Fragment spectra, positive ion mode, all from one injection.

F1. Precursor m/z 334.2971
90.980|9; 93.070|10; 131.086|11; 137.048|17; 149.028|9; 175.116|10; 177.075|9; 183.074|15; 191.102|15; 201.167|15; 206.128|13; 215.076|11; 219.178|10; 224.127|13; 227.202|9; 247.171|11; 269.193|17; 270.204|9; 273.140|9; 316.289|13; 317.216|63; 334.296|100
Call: Best ion formula, uncertain: C18H40NO4+. This scan alone may not settle the call. Much of the strong signal is not assigned to this ion. Retention 374 s.

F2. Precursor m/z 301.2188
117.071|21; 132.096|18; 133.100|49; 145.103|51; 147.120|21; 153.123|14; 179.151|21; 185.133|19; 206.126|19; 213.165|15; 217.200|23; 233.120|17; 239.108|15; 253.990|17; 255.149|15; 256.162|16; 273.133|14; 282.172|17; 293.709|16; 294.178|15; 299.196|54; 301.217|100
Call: Best ion formula, uncertain: C20H29O2+. This scan alone may not settle the call. Much of the strong signal is not assigned to this ion. Retention 374 s.

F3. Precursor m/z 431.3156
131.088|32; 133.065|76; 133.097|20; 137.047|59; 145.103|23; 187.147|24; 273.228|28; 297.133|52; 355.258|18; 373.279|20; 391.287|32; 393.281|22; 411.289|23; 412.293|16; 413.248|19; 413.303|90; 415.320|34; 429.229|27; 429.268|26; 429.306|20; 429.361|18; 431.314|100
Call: Best ion formula, uncertain: C27H43O4+. Retention 370 s.

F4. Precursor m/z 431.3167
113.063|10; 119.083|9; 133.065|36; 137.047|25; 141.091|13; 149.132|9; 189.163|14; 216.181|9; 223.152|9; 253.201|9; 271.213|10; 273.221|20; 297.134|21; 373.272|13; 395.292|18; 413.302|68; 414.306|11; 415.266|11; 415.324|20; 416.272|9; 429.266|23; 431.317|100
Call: Best ion formula, uncertain: C27H43O4+. Retention 369 s.

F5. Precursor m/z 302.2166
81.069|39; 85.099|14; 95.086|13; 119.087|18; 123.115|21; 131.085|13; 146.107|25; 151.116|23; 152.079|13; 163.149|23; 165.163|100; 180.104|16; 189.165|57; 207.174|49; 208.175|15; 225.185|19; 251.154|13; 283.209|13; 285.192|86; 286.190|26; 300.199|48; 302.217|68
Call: Best ion formula, uncertain: C16H32NO2S+. This scan alone may not settle the call. Estimated probability 0.74. Retention 363 s.
Peak assignments: m/z 81.069 C6H9+; m/z 95.086 C7H11+; m/z 119.087 C9H11+; m/z 131.085 C10H11+; m/z 163.149 C12H19+; m/z 165.163 C12H21+; m/z 180.104 C7H18NO2S+; m/z 189.165 C14H21+; m/z 207.174 C14H23O+ loss of C2H9NOS; m/z 225.185 C14H25O2+ loss of C2H7NS; m/z 302.217 precursor

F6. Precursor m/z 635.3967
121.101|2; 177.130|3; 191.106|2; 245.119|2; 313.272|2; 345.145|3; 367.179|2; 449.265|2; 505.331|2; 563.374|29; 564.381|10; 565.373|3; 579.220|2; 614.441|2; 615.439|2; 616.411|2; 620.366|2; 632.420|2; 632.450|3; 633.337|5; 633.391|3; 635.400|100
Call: Best ion formula, uncertain: C30H60NaO12+. This ion alone may not settle the call. Estimated probability 0.75. Retention 377 s.
Peak assignments: m/z 121.101 C9H13+; m/z 245.119 C15H17O3+; m/z 563.374 C27H56NaO10+ loss of C3H4O2; m/z 635.400 precursor

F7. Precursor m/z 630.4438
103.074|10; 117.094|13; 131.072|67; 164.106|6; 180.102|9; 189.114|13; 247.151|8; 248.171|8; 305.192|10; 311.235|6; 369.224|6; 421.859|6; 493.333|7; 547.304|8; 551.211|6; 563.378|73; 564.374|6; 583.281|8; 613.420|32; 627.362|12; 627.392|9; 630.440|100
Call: Best ion formula, uncertain: C30H64NO12+. This scan alone may not settle the call. Estimated probability 0.77. Retention 378 s.
Peak assignments: m/z 103.074 C5H11O2+; m/z 131.072 C6H11O3+; m/z 180.102 C10H14NO2+; m/z 189.114 C9H17O4+; m/z 247.151 C19H19+; m/z 305.192 C22H25O+; m/z 311.235 C22H31O+; m/z 563.378 C29H55O10+ loss of CH9NO2; m/z 564.374 C28H54NO10+ loss of C2H10O2; m/z 613.420 C30H61O12+ loss of NH3; m/z 630.440 precursor

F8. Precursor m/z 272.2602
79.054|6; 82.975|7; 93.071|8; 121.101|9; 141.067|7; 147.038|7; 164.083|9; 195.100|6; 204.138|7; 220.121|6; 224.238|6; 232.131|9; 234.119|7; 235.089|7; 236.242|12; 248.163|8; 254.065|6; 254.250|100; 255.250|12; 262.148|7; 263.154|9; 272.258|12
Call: Best ion formula, uncertain: C16H34NO2+. Estimated probability 0.83. Retention 370 s.
Peak assignments: m/z 79.054 C6H7+; m/z 93.071 C7H9+; m/z 121.101 C9H13+; m/z 224.238 C15H30N+ loss of CH4O2; m/z 254.250 C16H32NO+ loss of H2O; m/z 272.258 precursor

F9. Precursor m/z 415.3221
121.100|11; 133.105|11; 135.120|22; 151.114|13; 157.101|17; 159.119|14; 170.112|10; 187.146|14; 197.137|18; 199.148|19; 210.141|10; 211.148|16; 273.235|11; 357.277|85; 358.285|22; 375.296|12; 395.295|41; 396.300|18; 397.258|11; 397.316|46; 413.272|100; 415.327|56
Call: Best ion formula, uncertain: C27H43O3+. Retention 368 s.

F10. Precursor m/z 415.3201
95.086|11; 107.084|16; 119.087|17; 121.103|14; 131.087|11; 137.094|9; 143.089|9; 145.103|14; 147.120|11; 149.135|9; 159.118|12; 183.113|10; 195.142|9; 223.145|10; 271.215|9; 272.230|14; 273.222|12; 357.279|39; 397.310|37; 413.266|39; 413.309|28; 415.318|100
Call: Precursor loses H2O to 397.310. Fragments with one fitting formula: 159.118 C12H15+, 145.103 C11H13+, 119.087 C9H11+. Retention 372 s.

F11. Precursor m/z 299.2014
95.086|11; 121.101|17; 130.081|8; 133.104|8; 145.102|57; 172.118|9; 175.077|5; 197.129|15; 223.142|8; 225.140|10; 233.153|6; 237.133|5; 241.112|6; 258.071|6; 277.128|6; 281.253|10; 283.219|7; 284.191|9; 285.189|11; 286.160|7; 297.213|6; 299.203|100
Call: Best ion formula, uncertain: C20H27O2+. Retention 367 s.

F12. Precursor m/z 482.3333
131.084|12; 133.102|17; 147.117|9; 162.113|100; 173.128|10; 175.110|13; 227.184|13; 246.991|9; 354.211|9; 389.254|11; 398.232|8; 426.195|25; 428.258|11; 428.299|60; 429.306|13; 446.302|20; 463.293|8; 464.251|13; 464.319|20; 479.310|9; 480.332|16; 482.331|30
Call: Tentatively CSCCNC(=O)CCC(C)C1CCC2C3C(O)CC4CC(O)CCC4(C)C3CC(O)C12C or a related isomer (C27H47NO4S, [M+H]+). This scan alone may not settle the call. Estimated probability 0.51. Retention 365 s.
Candidates for C27H47NO4S [M+H]+, with the chance of each: CSCCNC(=O)CCC(C)C1CCC2C3C(O)CC4CC(O)CCC4(C)C3CC(O)C12C: 33%; CSCCNC(=O)CCC(C)C1CCC2C3C(O)C(O)C4CC(O)CCC4(C)C3CCC12C: 10%; something else: 57%
Peak assignments: m/z 133.102 C10H13+; m/z 147.117 C11H15+; m/z 162.113 C7H16NO3+; m/z 227.184 C14H27S+; m/z 354.211 C19H32NO3S+; m/z 389.254 C24H37O2S+ loss of C3H11NO2; m/z 428.299 C27H42NOS+ loss of 3 H2O; m/z 429.306 C24H45O4S+ loss of C3H3N; m/z 464.319 C27H46NO3S+ loss of H2O; m/z 482.331 precursor

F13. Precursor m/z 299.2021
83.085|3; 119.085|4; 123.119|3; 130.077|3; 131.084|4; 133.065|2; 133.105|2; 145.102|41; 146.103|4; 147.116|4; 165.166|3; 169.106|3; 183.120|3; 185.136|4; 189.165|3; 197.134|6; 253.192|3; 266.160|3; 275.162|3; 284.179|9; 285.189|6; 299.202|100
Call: Best ion formula, uncertain: C20H27O2+. This scan alone may not settle the call. Estimated probability 0.81. Retention 365 s.
Peak assignments: m/z 83.085 C6H11+; m/z 119.085 C9H11+; m/z 133.065 C9H9O+; m/z 145.102 C11H13+; m/z 147.116 C11H15+; m/z 189.165 C14H21+; m/z 197.134 C15H17+; m/z 299.202 precursor

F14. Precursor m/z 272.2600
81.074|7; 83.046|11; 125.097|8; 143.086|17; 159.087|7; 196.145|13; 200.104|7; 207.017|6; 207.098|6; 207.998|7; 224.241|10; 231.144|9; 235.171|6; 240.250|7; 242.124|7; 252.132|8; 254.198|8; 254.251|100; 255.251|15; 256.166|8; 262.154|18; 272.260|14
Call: Best ion formula, uncertain: C16H34NO2+. Estimated probability 0.87. Retention 371 s.
Peak assignments: m/z 125.097 C8H13O+; m/z 254.251 C16H32NO+ loss of H2O; m/z 272.260 precursor

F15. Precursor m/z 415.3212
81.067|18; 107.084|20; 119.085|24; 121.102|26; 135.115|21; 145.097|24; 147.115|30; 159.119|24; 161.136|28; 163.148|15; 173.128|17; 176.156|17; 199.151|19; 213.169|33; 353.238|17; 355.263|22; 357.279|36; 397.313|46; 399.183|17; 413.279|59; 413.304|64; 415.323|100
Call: Composition C27H43O3+; not identified further. Retention 371 s.

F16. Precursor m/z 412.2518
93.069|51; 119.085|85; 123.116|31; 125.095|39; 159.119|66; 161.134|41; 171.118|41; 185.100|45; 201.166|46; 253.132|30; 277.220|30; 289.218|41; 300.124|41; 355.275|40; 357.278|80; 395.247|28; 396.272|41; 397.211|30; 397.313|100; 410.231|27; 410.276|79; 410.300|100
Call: Fragments with one fitting formula: 171.118 C13H15+, 161.134 C12H17+. Retention 373 s.

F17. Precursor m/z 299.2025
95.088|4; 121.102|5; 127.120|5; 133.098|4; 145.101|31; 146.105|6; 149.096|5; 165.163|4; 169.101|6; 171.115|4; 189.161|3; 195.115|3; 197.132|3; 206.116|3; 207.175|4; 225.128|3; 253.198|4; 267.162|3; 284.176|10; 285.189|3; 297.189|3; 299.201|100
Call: Best ion formula, uncertain: C20H27O2+. Estimated probability 0.69. Retention 366 s.
Peak assignments: m/z 121.102 C9H13+; m/z 145.101 C11H13+; m/z 149.096 C10H13O+; m/z 165.163 C12H21+; m/z 169.101 C13H13+; m/z 197.132 C15H17+; m/z 207.175 C14H23O+ loss of C6H4O; m/z 225.128 C16H17O+ loss of C4H10O; m/z 253.198 C19H25+ loss of CH2O2; m/z 299.201 precursor

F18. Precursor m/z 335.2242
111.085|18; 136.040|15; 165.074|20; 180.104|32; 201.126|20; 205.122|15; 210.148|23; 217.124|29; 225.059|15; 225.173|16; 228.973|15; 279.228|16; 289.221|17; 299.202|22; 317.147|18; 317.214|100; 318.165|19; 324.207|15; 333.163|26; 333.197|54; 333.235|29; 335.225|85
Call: C20H31O4+; most likely C20H30O4 as [M+H]+. No structure assigned. Much of the strong signal is not assigned to this ion. Retention 363 s.

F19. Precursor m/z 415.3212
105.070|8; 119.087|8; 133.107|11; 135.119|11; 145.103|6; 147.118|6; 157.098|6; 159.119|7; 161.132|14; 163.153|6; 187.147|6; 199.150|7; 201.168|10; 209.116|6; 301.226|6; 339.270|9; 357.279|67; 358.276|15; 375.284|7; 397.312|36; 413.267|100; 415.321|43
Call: Best ion formula, uncertain: C27H43O3+. Retention 363 s.

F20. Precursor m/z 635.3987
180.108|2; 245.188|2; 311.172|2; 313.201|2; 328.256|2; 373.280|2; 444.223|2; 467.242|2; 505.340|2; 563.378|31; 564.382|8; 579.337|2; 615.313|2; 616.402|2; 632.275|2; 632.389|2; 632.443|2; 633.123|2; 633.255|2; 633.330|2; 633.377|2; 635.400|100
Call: Best ion formula, uncertain: C30H60NaO12+. This ion alone may not settle the call. Estimated probability 0.71. Retention 378 s.
Peak assignments: m/z 311.172 C13H27O8+; m/z 579.337 C26H52NaO12+ loss of C4H8; m/z 635.400 precursor

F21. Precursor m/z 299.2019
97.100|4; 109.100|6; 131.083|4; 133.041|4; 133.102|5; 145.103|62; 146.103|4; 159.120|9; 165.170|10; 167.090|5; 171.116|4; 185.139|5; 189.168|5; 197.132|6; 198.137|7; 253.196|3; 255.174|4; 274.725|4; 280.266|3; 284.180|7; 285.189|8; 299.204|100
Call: Best ion formula, uncertain: C20H27O2+. Estimated probability 0.85. Retention 364 s.
Peak assignments: m/z 97.100 C7H13+; m/z 109.100 C8H13+; m/z 133.102 C10H13+; m/z 145.103 C11H13+; m/z 171.116 C13H15+; m/z 197.132 C15H17+; m/z 253.196 C19H25+ loss of CH2O2; m/z 255.174 C18H23O+ loss of C2H4O; m/z 285.189 C19H25O2+ loss of CH2; m/z 299.204 precursor

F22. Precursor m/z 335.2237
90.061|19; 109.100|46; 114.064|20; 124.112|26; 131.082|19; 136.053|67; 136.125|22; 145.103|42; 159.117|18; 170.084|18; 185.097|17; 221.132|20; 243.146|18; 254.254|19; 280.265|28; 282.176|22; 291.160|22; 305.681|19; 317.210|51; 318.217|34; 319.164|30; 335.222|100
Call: Best ion formula, uncertain: C20H31O4+. Retention 375 s.

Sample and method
Source: Mus musculus
Instrument: maXis
Study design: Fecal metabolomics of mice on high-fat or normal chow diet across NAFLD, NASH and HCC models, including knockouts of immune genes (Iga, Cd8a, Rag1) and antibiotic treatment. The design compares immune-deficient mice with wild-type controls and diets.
Extract: ethanol-water (9:1)
Antibiotics: none
Method: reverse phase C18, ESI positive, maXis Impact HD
Health: NASH, obese, no IgM
Strain: C57Bl/6
Treatment: high-fat diet
Material: feces
Time: 11 months
Dataset: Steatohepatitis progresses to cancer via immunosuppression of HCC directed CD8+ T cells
